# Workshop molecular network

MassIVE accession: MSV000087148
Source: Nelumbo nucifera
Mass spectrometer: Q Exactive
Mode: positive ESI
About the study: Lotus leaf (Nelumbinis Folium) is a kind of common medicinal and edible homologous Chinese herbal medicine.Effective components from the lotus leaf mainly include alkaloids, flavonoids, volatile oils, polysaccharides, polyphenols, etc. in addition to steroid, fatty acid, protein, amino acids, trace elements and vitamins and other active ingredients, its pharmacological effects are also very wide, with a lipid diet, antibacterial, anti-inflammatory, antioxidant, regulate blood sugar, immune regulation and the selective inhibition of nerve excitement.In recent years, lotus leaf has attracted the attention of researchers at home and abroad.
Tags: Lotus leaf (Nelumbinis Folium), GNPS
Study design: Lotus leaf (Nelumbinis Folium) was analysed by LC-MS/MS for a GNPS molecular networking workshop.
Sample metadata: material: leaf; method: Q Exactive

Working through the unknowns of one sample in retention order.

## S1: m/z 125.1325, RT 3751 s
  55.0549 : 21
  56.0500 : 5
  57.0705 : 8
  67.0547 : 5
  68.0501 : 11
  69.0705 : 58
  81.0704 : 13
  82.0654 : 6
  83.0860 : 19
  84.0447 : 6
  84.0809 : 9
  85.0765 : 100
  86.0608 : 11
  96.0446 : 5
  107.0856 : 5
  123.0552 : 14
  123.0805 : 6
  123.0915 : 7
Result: Ion formula probably C9H17+. The call may need more than this one scan.

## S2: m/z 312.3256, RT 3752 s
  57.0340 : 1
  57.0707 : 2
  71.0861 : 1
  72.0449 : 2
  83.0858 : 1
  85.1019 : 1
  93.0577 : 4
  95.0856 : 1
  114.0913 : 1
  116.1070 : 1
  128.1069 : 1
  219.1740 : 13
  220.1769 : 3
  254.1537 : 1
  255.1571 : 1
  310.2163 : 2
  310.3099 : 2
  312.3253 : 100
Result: Fragment formulas: 72.0449 C3H6NO+, 71.0861 C5H11+, 57.0707 C4H9+. Ion C20H42NO+, likely [M+H]+ of C20H41NO; structure open.

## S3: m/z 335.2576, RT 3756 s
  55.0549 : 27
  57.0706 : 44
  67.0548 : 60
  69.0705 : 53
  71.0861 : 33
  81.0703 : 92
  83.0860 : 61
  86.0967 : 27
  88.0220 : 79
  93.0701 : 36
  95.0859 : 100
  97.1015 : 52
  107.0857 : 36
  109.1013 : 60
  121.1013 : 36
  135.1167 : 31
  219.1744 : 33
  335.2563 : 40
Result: Fragments with one fitting formula: 121.1013 C9H13+, 109.1013 C8H13+, 107.0857 C8H11+, 97.1015 C7H13+, 95.0859 C7H11+, 93.0701 C7H9+, 83.0860 C6H11+, 81.0703 C6H9+.

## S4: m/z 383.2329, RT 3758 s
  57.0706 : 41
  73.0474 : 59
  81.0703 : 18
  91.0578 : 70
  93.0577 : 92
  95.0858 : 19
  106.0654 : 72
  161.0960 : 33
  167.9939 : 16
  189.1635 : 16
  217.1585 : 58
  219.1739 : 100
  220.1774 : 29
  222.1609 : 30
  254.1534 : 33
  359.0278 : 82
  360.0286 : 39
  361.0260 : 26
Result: Fragments with one fitting formula: 161.0960 C11H13O+, 106.0654 C7H8N+, 95.0858 C7H11+, 81.0703 C6H9+.

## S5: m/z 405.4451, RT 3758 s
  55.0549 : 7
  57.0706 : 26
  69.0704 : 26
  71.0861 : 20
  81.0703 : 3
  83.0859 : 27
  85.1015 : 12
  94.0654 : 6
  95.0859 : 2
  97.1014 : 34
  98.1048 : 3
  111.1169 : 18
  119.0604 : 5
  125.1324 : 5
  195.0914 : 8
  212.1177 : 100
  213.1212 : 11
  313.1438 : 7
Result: Ion formula probably C29H57+. Another ion of the same compound would help confirm this. Confidence 0.73.

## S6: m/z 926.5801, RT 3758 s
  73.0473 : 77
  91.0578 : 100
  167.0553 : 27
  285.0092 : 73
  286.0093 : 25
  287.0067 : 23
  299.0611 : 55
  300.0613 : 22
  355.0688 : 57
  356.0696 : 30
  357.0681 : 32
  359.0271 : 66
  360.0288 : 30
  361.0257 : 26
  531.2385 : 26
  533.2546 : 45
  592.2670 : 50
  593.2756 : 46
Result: Reads as siloxane background ion. Confidence 0.95.

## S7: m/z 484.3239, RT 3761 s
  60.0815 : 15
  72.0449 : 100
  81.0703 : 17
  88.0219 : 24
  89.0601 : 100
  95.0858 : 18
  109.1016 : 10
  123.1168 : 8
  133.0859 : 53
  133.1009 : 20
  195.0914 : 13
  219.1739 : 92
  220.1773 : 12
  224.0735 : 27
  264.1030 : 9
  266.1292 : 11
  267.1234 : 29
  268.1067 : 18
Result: Fragments with one fitting formula: 133.1009 C10H13+, 133.0859 C6H13O3+, 123.1168 C9H15+, 109.1016 C8H13+, 95.0858 C7H11+, 89.0601 C4H9O2+, 81.0703 C6H9+, 72.0449 C3H6NO+. Possible markers: 133.0859 (polyethylene glycol unit), 89.0601 (polyethylene glycol unit).

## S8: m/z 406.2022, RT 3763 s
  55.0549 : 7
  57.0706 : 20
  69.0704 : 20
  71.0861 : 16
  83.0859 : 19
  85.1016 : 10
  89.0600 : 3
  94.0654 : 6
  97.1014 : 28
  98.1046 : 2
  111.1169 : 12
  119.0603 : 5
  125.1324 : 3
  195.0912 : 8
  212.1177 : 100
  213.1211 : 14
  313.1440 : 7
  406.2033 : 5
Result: Main product ions: 212.1177 C13H14N3+, 97.1014 C7H13+, 69.0704 C5H9+, 57.0706 C4H9+. Ion formula probably C26H24N5+. Confidence 0.54.

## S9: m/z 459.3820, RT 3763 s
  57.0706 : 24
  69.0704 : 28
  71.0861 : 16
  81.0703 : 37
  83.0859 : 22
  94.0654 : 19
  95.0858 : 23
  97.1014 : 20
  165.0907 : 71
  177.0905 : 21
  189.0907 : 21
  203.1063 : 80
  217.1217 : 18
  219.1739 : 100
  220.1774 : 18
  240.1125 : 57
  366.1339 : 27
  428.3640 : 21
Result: Fragments with one fitting formula: 97.1014 C7H13+, 95.0858 C7H11+, 94.0654 C6H8N+, 83.0859 C6H11+, 81.0703 C6H9+, 71.0861 C5H11+.

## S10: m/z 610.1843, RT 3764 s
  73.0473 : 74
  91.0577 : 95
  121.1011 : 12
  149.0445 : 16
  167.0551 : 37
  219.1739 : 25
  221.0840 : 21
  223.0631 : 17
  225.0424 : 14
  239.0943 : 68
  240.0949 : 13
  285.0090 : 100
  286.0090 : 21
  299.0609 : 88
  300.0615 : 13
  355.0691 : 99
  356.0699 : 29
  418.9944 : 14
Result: Reads as siloxane background ion. Confidence 0.95.

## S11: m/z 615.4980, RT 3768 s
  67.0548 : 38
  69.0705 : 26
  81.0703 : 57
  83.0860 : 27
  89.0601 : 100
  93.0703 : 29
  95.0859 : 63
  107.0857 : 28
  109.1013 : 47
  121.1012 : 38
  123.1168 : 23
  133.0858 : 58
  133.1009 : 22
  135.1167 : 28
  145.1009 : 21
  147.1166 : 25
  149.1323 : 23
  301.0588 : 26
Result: Ion formula probably C39H67O5+. The call may need more than this one scan. Confidence 0.72.

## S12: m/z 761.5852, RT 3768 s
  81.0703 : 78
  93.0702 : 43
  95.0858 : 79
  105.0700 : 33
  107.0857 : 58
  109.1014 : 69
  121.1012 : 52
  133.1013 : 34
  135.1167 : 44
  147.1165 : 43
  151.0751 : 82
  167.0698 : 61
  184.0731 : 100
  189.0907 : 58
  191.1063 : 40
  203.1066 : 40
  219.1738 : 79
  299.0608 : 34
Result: Fragments with one fitting formula: 147.1165 C11H15+, 135.1167 C10H15+, 121.1012 C9H13+, 109.1014 C8H13+, 107.0857 C8H11+, 95.0858 C7H11+, 93.0702 C7H9+, 81.0703 C6H9+.

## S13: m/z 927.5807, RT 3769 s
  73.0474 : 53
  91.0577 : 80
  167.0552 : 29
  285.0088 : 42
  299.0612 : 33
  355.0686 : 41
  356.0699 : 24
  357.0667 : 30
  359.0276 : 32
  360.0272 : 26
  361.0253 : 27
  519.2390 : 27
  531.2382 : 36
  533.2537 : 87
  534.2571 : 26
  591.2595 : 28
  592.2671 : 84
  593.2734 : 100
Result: No confident match or formula.

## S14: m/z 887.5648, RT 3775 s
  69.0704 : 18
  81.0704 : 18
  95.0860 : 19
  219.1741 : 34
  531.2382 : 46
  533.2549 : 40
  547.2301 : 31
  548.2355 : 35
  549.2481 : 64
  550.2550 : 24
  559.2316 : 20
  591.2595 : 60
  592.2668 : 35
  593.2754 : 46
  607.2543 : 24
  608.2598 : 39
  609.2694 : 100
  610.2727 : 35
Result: Fragments with one fitting formula: 95.0860 C7H11+, 81.0704 C6H9+, 69.0704 C5H9+.

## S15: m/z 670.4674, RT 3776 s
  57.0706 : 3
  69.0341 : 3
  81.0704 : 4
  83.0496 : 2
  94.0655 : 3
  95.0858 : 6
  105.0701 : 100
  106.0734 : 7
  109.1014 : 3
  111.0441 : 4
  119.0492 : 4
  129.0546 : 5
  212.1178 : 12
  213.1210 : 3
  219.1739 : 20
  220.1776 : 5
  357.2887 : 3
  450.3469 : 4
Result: Fragments with one fitting formula: 129.0546 C6H9O3+, 105.0701 C8H9+, 95.0858 C7H11+.

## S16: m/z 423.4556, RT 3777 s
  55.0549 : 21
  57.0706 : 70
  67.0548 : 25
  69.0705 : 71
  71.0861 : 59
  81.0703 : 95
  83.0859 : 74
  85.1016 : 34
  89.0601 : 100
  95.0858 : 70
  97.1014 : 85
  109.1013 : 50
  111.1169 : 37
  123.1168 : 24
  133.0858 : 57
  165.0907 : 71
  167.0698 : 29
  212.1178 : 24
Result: Assigned ions: 97.1014 C7H13+, 81.0703 C6H9+. Ion C29H59O+, likely [M+H]+ of C29H58O; structure open. Confidence 0.92.

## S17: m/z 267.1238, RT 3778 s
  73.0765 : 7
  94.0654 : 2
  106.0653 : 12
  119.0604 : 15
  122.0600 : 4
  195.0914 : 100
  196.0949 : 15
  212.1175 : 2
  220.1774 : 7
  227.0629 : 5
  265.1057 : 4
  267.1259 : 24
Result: Tentative formulas, best first: C15H15N4O+, score 0.90. The first would be C15H14N4O as [M+H]+. Assuming C15H15N4O+: fragments: 195.0914 C13H11N2+, 119.0604 C7H7N2+, 106.0653 C7H8N+.

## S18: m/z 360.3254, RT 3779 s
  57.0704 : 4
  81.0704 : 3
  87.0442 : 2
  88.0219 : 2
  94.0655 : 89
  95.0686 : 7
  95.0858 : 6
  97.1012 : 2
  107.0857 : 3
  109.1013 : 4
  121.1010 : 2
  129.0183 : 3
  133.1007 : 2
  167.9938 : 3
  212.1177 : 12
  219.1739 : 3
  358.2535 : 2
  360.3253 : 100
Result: Fragments: 109.1013 C8H13+, 95.0858 C7H11+, 94.0655 C6H8N+, 57.0704 C4H9+. Ion C24H42NO+, likely [M+H]+ of C24H41NO; structure open. Confidence 0.84.
Structure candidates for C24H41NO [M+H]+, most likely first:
0.23 N-phenyloctadecanamide, CCCCCCCCCCCCCCCCCC(=O)Nc1ccccc1
0.77 other

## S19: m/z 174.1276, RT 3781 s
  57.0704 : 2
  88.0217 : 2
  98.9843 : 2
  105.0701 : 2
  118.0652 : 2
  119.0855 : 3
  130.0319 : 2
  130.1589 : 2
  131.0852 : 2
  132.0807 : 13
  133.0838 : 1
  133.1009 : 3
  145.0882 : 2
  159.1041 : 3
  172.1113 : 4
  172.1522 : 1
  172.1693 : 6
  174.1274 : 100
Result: Peaks explained: 132.0807 C9H10N+, 119.0855 C9H11+. Ion C12H16N+, likely [M+H]+ of C12H15N; structure open. Confidence 0.73.

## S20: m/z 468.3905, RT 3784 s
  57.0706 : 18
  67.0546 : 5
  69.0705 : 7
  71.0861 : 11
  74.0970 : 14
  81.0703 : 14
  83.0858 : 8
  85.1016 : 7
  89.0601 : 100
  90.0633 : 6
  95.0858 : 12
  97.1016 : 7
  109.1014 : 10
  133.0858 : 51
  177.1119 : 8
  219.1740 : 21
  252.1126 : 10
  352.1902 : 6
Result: Fragments: 219.1740 C15H23O+, 109.1014 C8H13+, 95.0858 C7H11+, 81.0703 C6H9+, 71.0861 C5H11+, 57.0706 C4H9+. Ion C24H54NO7+, likely [M+NH4]+ of C24H50O7; structure open. Class: Organooxygen compounds. Confidence 0.73.
Structure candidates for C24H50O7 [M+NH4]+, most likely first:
0.31 Hexaethylene glycol monododecyl ether, CCCCCCCCCCCCOCCOCCOCCOCCOCCOCCO
0.69 other

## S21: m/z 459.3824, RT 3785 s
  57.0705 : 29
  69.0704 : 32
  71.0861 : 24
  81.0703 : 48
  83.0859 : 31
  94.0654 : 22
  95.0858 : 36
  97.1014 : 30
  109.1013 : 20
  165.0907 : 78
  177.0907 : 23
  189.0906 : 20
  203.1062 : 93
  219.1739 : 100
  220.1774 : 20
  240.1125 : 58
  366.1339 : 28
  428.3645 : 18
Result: Fragments with one fitting formula: 109.1013 C8H13+, 97.1014 C7H13+, 95.0858 C7H11+, 94.0654 C6H8N+, 83.0859 C6H11+, 81.0703 C6H9+, 71.0861 C5H11+, 69.0704 C5H9+.

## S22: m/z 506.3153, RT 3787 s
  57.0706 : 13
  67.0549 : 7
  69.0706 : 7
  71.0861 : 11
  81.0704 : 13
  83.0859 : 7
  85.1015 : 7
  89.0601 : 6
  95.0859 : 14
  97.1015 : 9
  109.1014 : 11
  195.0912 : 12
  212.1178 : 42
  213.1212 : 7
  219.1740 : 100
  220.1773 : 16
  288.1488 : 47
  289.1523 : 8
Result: Fragments with one fitting formula: 109.1014 C8H13+, 97.1015 C7H13+, 95.0859 C7H11+, 89.0601 C4H9O2+, 85.1015 C6H13+, 83.0859 C6H11+, 81.0704 C6H9+, 71.0861 C5H11+.

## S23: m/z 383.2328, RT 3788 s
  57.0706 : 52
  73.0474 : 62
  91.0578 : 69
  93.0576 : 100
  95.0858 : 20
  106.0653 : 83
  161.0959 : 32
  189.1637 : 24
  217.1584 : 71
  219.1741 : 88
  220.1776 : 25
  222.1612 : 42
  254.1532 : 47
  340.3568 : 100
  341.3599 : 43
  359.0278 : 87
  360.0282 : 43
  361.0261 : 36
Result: Fragments with one fitting formula: 161.0959 C11H13O+, 106.0653 C7H8N+, 95.0858 C7H11+.

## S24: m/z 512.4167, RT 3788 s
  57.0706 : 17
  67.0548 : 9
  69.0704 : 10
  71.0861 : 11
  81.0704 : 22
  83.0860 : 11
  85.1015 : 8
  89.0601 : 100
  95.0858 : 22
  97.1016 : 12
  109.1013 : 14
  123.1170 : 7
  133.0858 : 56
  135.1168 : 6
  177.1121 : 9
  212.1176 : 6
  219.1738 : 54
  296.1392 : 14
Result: Peaks explained: 219.1738 C15H23O+, 133.0858 C6H13O3+, 89.0601 C4H9O2+, 81.0704 C6H9+. Ion formula probably C26H58NO8+. Confidence 0.68.
Structure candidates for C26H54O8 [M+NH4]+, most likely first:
0.35 Dodecylheptaglycol, CCCCCCCCCCCCOCCOCCOCCOCCOCCOCCOCCO
0.65 other

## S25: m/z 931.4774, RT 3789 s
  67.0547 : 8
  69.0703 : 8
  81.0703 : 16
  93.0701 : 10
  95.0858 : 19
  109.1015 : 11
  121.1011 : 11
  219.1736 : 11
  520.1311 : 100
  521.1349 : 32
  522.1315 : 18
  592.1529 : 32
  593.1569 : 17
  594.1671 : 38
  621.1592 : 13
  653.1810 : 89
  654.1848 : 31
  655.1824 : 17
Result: Fragments with one fitting formula: 121.1011 C9H13+, 109.1015 C8H13+, 95.0858 C7H11+, 93.0701 C7H9+, 81.0703 C6H9+, 69.0703 C5H9+, 67.0547 C5H7+.
